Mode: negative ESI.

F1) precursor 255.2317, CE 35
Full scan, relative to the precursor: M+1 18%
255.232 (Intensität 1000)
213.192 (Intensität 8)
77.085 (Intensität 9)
Tentative composition C16H31O2-. This scan alone may not settle the call. Observed at 5.8 min.

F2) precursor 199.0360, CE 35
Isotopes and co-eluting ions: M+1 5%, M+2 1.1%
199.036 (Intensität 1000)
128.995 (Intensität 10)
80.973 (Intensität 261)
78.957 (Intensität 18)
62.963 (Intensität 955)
Tentative composition C5H12O6P-. Some main peaks are unassigned, so the spectrum may be mixed. Observed at 5.5 min.

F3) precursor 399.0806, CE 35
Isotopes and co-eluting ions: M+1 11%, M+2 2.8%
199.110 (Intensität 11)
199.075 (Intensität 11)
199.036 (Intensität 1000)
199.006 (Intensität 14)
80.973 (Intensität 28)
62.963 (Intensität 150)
Possibly a dimer of the ion at 199.036. Formula candidates: C12H20N2O11P- (71% of fragment height); C11H19N4O10S- (71% of fragment height). Observed at 5.6 min.

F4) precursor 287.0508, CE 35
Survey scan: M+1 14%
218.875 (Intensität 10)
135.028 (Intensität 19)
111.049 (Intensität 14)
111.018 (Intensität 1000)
Tentative composition C10H11N2O8-. Observed at 6.2 min.

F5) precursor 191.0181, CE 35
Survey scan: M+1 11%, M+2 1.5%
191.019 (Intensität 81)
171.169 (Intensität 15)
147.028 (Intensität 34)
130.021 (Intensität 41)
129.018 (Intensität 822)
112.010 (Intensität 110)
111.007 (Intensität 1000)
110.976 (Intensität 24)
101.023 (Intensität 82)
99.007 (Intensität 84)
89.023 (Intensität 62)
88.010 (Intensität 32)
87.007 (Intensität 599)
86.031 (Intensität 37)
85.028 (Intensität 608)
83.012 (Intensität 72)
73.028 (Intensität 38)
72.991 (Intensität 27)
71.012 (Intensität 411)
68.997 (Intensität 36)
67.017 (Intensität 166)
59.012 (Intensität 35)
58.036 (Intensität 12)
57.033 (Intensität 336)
The ion is C6H7O7-. Some main peaks are unassigned, so the spectrum may be mixed. Observed at 6.2 min.

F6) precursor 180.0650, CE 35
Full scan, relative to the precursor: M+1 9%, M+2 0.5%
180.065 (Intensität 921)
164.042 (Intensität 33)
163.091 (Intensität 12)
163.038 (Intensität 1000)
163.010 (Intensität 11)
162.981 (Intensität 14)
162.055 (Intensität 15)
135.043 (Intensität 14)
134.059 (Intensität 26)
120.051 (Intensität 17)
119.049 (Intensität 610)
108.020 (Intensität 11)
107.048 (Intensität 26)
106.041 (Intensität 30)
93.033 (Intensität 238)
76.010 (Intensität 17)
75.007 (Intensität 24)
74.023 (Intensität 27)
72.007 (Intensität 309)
The ion is C9H10NO3-. This scan alone may not settle the call. Observed at 6.0 min.

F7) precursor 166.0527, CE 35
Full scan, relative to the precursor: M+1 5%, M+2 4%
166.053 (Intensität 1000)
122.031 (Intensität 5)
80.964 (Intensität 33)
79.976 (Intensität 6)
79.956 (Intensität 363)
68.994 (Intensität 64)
Likely inorganic or metal-containing ion. This scan alone may not settle the call. Confidence 0.78. Observed at 5.4 min.

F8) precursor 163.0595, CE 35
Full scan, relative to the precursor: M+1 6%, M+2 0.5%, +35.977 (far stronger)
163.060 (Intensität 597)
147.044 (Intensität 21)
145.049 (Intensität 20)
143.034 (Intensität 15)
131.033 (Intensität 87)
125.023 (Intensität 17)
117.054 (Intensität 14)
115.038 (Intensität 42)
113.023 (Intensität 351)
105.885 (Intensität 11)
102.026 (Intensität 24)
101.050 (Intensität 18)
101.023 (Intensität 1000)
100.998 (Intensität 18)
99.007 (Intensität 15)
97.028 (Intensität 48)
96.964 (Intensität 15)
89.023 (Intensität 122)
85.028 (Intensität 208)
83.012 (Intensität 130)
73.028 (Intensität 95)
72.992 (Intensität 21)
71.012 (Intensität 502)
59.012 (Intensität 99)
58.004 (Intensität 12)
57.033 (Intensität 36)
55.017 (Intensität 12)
The ion is C6H11O5-. Some main peaks are unassigned, so the spectrum may be mixed. Observed at 5.8 min.

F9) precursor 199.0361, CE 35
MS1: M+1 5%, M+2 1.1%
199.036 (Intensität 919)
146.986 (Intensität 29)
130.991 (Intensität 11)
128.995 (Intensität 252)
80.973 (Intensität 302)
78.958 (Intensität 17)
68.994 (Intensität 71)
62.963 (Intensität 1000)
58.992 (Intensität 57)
Tentative composition C5H12O6P-. Some main peaks are unassigned, so the spectrum may be mixed. Observed at 6.1 min.

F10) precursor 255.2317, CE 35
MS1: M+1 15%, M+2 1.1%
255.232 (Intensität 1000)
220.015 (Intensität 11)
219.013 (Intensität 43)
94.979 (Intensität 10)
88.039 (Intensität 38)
The ion is C16H31O2-. Observed at 6.2 min.

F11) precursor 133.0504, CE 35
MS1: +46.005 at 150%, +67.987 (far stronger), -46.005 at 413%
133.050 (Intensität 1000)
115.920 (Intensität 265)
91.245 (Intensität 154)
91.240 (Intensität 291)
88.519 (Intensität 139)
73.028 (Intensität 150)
The ion is C5H9O4-. This scan alone may not settle the call. Observed at 5.4 min.

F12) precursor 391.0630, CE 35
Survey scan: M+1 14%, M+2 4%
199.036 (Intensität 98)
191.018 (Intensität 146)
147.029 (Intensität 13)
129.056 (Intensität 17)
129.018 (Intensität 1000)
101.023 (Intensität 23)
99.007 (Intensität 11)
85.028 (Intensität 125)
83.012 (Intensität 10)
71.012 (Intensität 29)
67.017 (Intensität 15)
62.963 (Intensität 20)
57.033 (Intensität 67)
Formula candidates: C12H16N4O9P- (96% of fragment height). Observed at 5.5 min.

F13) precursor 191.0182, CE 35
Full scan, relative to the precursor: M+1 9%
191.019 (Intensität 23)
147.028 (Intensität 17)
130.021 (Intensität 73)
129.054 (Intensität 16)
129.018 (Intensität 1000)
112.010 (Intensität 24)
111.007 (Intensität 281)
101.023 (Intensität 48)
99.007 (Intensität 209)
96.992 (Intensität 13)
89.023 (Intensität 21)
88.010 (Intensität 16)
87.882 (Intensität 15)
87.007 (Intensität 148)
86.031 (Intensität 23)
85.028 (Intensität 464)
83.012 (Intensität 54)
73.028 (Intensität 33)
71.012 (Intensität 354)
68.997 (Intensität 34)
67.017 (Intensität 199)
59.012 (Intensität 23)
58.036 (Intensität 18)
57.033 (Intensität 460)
The ion is C6H7O7-. Some main peaks are unassigned, so the spectrum may be mixed. Observed at 5.7 min.

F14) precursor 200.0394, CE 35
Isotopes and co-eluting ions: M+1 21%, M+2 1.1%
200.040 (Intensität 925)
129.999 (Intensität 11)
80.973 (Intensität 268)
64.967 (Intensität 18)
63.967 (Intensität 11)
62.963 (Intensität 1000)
Likely inorganic or metal-containing ion. Confidence 0.80. Observed at 5.7 min.

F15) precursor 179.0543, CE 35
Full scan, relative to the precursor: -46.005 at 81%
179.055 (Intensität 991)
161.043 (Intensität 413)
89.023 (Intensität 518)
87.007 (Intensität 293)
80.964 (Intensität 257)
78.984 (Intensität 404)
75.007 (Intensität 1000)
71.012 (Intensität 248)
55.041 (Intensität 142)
The ion is C6H11O6-. This scan alone may not settle the call. Observed at 5.5 min.

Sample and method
Organism or sample type: Mus musculus
MS platform: Thermo Q Exactive Orbitrap
Study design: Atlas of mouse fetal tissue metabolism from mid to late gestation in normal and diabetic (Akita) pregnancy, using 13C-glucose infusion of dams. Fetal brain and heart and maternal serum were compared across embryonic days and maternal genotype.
Health: normal pregnancy (euglycemic)
Treatment: 13C-glucose infusion of dam for 3 hours
Material: maternal serum
Time: embryonic day 18
Genotype: wild type dam
Data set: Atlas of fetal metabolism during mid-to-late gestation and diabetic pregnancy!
